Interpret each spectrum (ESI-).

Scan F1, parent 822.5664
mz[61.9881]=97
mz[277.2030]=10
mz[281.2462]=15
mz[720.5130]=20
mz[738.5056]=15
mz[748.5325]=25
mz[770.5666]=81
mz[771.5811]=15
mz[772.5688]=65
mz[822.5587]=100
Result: Tentative composition C46H81NO9P-. This ion alone may not settle the call. RT = 143 s

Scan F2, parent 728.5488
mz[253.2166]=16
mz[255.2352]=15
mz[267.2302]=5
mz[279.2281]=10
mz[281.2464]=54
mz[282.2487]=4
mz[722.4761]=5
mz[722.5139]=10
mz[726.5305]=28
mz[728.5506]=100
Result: Likely the lipid PE O-36:3 (C41H78NO7P, [M-H]-). The selected precursor is its M+2 isotope peak. RT = 144 s

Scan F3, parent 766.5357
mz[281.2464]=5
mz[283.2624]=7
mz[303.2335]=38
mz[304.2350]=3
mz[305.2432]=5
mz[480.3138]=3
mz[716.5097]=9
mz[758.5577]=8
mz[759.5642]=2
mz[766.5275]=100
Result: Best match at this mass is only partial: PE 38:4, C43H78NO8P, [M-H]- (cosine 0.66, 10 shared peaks). RT = 144 s

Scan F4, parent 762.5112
mz[253.2120]=7
mz[255.2306]=13 (C16H31O2-)
mz[301.2083]=13
mz[303.2285]=6 (C18H32NaO2-)
mz[327.2287]=36
mz[452.2686]=5
mz[688.5005]=18 (C39H72NNaO5P- loss of C2H2O3)
mz[688.5264]=12
mz[736.4910]=17
mz[762.5022]=100 (precursor)
Result: Likely the lipid PE 36:3 (C41H76NO8P, [M+Na-2H]-). This ion alone may not settle the call. RT = 145 s

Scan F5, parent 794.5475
mz[61.9903]=12
mz[253.2165]=8 (C16H29O2-)
mz[255.2306]=8 (C16H31O2-)
mz[281.2510]=10 (C18H33O2-)
mz[716.5282]=100
mz[717.5140]=9 (C37H79ClO8P- loss of C5H3N)
mz[742.5359]=8
mz[744.5399]=38
mz[790.5364]=28
mz[794.5515]=9 (precursor)
Result: Tentative composition C42H82ClNO8P-. This ion alone may not settle the call. RT = 145 s

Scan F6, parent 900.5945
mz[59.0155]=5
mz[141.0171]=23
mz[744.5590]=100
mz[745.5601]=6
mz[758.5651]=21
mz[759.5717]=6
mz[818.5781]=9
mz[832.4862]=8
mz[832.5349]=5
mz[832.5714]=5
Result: Composition C48H87NO12P-; not identified further. This ion alone may not settle the call. RT = 145 s

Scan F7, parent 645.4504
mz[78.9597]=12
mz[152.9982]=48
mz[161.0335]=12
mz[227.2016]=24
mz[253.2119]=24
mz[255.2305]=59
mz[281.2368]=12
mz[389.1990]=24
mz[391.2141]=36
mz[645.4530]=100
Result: Composition C35H66O8P-; not identified further. This scan alone may not settle the call. RT = 147 s

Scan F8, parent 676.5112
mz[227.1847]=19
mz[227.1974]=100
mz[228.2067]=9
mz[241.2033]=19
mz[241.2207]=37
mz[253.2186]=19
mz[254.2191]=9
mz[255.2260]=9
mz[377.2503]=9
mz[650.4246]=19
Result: Tentative composition C40H71NO5P-. This ion alone may not settle the call. RT = 147 s

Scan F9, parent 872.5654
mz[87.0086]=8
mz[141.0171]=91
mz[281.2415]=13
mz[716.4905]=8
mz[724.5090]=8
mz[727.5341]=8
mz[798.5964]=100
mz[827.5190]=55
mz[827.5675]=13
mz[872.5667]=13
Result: Tentative composition C44H82F3NO10P-. This ion alone may not settle the call. RT = 148 s

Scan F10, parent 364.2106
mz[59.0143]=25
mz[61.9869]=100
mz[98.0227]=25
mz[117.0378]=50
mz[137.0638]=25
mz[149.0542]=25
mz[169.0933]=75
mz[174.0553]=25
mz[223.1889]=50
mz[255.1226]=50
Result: Tentative composition C20H30NO5-. RT = 148 s

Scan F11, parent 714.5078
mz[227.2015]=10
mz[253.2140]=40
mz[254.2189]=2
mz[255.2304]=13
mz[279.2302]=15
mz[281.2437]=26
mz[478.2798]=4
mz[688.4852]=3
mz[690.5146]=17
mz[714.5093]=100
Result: Composition C39H73NO8P-; not identified further. This scan alone may not settle the call. RT = 149 s

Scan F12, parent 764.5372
mz[227.2015]=13 (C14H27O2-)
mz[253.2163]=16 (C16H29O2-)
mz[255.2326]=10 (C16H31O2-)
mz[281.2484]=20 (C18H33O2-)
mz[303.2356]=13 (C20H31O2-)
mz[690.4998]=100 (C38H74ClNO5P- loss of C3H6O2)
mz[691.5045]=8
mz[714.5018]=54
mz[715.5125]=5
mz[764.5283]=44 (precursor)
Result: Tentative composition C41H80ClNO7P-. This ion alone may not settle the call. RT = 149 s

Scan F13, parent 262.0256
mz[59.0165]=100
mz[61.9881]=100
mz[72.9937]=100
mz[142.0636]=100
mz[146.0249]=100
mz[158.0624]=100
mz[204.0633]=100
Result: Tentative composition C5H14NO7P2-. This scan alone may not settle the call. Some main peaks are unassigned, so the spectrum may be mixed. The spectrum may be mixed. RT = 151 s

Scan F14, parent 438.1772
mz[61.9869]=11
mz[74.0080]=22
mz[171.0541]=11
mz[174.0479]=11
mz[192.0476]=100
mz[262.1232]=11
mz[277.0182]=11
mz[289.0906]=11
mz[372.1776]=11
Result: Tentative formulas, best first: C25H28NO4S- (100% of fragment height). The spectrum may be mixed. RT = 154 s

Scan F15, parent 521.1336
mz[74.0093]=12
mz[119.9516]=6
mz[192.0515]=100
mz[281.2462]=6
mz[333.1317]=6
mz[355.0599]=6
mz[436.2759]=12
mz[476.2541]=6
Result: Tentative formulas, best first: C22H25N4O9S- (60% of fragment height). The spectrum may be mixed. RT = 154 s

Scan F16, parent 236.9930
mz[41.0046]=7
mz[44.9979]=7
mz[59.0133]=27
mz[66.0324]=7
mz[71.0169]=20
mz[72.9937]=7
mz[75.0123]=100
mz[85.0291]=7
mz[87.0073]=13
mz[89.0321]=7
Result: Low-mass fragments fit 72.9937 C2HO3-, 59.0133 C2H3O2-, 41.0046 C2HO-. RT = 155 s

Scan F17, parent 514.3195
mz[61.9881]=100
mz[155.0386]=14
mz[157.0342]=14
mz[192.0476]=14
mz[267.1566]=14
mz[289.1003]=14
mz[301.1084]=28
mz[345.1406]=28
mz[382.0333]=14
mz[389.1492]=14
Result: Tentative formulas, best first: C27H48NO6S- (67% of fragment height). The spectrum may be mixed. RT = 156 s

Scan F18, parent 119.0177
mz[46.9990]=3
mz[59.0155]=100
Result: Composition C4H7O2S-; not identified further. This scan alone may not settle the call. Some main peaks are unassigned, so the spectrum may be mixed. The spectrum may be mixed. RT = 158 s

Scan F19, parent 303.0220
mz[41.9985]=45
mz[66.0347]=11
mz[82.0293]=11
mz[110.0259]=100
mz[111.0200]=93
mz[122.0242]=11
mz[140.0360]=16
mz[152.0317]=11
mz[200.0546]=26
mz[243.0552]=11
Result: Tentative formulas, best first: C9H11N4O4S2- (97% of fragment height). RT = 160 s

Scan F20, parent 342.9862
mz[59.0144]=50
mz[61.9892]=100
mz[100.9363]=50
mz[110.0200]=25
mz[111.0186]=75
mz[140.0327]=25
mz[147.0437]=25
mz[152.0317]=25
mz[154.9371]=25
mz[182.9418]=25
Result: Low-mass fragments fit 111.0186 C4H3N2O2-, 59.0144 C2H3O2-. The spectrum may be mixed. RT = 160 s

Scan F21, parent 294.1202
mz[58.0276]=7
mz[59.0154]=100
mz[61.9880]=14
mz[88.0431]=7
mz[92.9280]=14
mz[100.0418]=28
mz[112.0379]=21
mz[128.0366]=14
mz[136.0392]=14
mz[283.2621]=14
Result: Tentative composition C11H20NO8-. This ion alone may not settle the call. Some main peaks are unassigned, so the spectrum may be mixed. The spectrum may be mixed. RT = 161 s

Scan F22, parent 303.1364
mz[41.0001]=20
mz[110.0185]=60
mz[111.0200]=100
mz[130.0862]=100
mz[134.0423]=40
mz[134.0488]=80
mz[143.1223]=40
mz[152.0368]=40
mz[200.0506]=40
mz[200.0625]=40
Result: No confident match or formula. The spectrum may be mixed. RT = 164 s

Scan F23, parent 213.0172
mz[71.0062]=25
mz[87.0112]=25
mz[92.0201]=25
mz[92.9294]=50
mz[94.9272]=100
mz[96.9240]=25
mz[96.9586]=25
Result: Reads as inorganic or metal-containing ion. RT = 164 s

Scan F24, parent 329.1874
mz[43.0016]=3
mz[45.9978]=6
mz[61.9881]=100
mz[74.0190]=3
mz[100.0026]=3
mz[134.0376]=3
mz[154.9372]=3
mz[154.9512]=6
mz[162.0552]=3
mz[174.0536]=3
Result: Tentative formulas, best first: C19H25N2O3- (48% of fragment height). RT = 166 s

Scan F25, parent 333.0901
mz[42.0013]=11
mz[74.0057]=16 (C2H4NS-)
mz[91.0562]=16 (C7H7-)
mz[122.0476]=16
mz[149.0322]=27
mz[171.0910]=21
mz[211.1227]=16 (C14H15N2-)
mz[255.1140]=100 (C15H15N2O2- loss of CH2O2S)
mz[258.9142]=16
mz[258.9255]=27
Result: [M-H]- of C16H18N2O4S; a weak lead is Penicillin G, CC1(C)SC2C(NC(=O)Cc3ccccc3)C(=O)N2C1C(=O)O or something close to it. This scan alone may not settle the call. RT = 167 s.
Possible structures for C16H18N2O4S [M-H]- (probability): Penicillin G, CC1(C)SC2C(NC(=O)Cc3ccccc3)C(=O)N2C1C(=O)O, p=0.67; benzylpenicillenic acid, CC(C)(S)C(NC=C1N=C(Cc2ccccc2)OC1=O)C(=O)O, p=0.08; CC1(C)CN2C(=O)C(NC(=O)C(C(=O)O)c3ccccc3)C2S1, p=0.04; CC1(C)SC2C(N)C(=O)N2C1(C(=O)O)C(=O)Cc1ccccc1, p=0.03; none of these, p=0.18

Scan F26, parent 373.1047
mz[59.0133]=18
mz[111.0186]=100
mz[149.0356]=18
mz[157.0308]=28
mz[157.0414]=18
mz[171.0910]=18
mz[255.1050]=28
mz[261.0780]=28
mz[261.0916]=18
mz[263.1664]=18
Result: Low-mass fragments fit 111.0186 C4H3N2O2-, 59.0133 C2H3O2-. The spectrum may be mixed. RT = 167 s

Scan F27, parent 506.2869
mz[44.9988]=8 (CHO2-)
mz[134.0473]=37
mz[140.0061]=4
mz[157.0325]=8
mz[242.0421]=4
mz[253.2188]=6 (C16H29O2-)
mz[261.0801]=14
mz[281.2463]=100 (C18H33O2-)
mz[282.2534]=4
mz[396.1294]=4
Result: Ion C24H45NO8P-, likely [M-H]- of C24H46NO8P; structure open. Class: Glycerophospholipids. This scan alone may not settle the call. RT = 168 s.
Possible structures for C24H46NO8P [M-H]- (probability): CCCCCCCCC=CCCCCCCCC(=O)OCC(COP(=O)(O)OCCN)OC=O (in silico), p=0.14; CCCCCCCCC=CCCCCCCCC(=O)OC(COC=O)COP(=O)(O)OCCN (in silico), p=0.07; none of these, p=0.79

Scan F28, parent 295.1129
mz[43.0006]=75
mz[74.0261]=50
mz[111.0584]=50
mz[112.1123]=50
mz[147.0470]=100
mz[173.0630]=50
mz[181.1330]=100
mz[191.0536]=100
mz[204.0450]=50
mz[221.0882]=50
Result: Low-mass fragments fit 112.1123 C7H14N-, 74.0261 C2H4NO2-. Possible markers: 74.0261 (glycinate). RT = 169 s

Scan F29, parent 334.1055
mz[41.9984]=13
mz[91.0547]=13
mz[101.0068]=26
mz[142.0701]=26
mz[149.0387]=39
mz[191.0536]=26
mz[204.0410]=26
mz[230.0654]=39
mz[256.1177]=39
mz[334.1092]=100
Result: Tentative composition C20H16NO4-. This scan alone may not settle the call. RT = 169 s

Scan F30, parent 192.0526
mz[41.0154]=100
mz[94.0407]=100 (C4H4N3- loss of C3H2N2O2)
mz[119.0239]=100
mz[121.0514]=100 (C5H5N4- loss of C2HNO2)
mz[122.0273]=100
mz[123.0165]=100
mz[123.0258]=100
mz[164.0538]=100
Result: Ion C7H6N5O2-, likely [M-H]- of C7H7N5O2; structure open. RT = 170 s.
Possible structures for C7H7N5O2 [M-H]- (probability): 6-(hydroxymethyl)-2-imino-1H-pteridin-4-ol, N=c1nc(O)c2nc(CO)cnc2[nH]1, p=0.44; 2-amino-7-methyl-6-oxo-1H-purine-8-carbaldehyde, Cn1c(C=O)nc2nc(N)[nH]c(=O)c21, p=0.03; none of these, p=0.53

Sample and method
Organism or sample type: Homo sapiens
Acquired on: ABI Sciex 6600 TripleTOF
Sample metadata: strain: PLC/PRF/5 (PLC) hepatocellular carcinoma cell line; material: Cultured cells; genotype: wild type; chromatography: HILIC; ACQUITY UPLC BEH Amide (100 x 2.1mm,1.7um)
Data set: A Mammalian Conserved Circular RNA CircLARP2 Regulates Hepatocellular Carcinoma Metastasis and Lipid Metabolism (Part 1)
